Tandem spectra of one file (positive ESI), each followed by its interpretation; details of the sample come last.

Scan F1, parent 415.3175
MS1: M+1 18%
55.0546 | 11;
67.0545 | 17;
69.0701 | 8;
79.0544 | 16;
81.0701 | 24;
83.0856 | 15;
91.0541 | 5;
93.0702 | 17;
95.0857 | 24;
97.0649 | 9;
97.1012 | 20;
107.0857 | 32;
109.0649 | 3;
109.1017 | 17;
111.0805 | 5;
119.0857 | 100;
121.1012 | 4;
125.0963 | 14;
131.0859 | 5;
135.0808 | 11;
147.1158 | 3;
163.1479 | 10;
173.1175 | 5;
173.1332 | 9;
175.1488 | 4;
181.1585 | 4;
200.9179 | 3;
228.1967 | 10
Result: Ranked ion formulas (unconfirmed): C22H43N2O5+ (score 0.83, explains 96%). Top candidate: [M+H]+ of C22H42N2O5. Under C22H43N2O5+: fragments: 228.1967 C13H26NO2+, 181.1585 C12H21O+, 173.1332 C13H17+, 173.1175 C9H17O3+, 163.1479 C12H19+, 135.0808 C9H11O+, 131.0859 C10H11+, 125.0963 C8H13O+, 119.0857 C9H11+, 111.0805 C7H11O+, 109.1017 C8H13+, 107.0857 C8H11+, 97.1012 C7H13+, 97.0649 C6H9O+, 95.0857 C7H11+, 93.0702 C7H9+, 91.0541 C7H7+, 83.0856 C6H11+, 81.0701 C6H9+, 79.0544 C6H7+, 69.0701 C5H9+, 67.0545 C5H7+, 55.0546 C4H7+. It comes off at 1.3 min. Energy setting: 30.

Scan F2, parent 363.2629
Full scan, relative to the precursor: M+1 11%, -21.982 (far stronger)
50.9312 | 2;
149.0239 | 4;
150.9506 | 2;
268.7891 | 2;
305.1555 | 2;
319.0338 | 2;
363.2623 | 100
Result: Ion formula C19H36N2NaO3+; adduct and structure open. Another ion of the same compound would help confirm this. It comes off at 1.2 min. Energy setting: 30.

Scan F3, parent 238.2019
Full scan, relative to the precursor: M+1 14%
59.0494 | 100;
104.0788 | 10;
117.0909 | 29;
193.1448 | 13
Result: Ion C11H28NO4+, likely [M+NH4]+ of C11H24O4; structure open. Class: Organooxygen compounds. It comes off at 1.3 min. Energy setting: 30.
Peak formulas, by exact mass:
- 59.0494 C3H7O+
- 117.0909 C6H13O2+
- 193.1448 C9H21O4+ (C2H7N lost)

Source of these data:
Species: Homo sapiens
Mass spectrometer: Thermo Q Exactive Plus Orbitrap
Material: jejunum lumen supernatant
Time: time point 20
Method: HILIC, positive mode
This injection: factor: Time point 20
Project: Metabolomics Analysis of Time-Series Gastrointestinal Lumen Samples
